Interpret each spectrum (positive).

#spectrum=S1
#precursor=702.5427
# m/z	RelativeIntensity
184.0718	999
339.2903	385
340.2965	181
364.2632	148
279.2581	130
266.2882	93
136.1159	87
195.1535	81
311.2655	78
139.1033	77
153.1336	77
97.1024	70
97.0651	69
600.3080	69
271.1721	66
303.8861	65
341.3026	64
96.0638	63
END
Tentative composition C39H77NO7P+. RT = 9.7 min

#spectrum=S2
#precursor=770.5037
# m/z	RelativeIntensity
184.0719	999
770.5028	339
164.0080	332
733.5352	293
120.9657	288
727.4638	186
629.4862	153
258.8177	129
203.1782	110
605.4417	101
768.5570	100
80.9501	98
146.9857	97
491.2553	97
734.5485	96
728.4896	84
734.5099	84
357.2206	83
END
Neutral losses: C2H8NO4P to 629.4862. RT = 10.7 min

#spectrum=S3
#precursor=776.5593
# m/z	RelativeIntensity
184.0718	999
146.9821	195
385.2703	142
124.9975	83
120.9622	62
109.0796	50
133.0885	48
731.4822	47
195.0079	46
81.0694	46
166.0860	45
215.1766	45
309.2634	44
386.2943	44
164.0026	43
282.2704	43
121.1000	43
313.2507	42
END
Tentative composition C45H79NO7P+. A better scan would help confirm this. RT = 8.9 min

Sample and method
Species: Mus musculus
Acquired on: maXis
Background: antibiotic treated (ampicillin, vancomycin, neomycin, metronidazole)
Extract: methanol-water (7:3)
Health: healthy
Method: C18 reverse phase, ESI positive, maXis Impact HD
Treatment: gavage of Glycocholic acid
Material: caecum
Project: Antibiotic Mice All Tissue
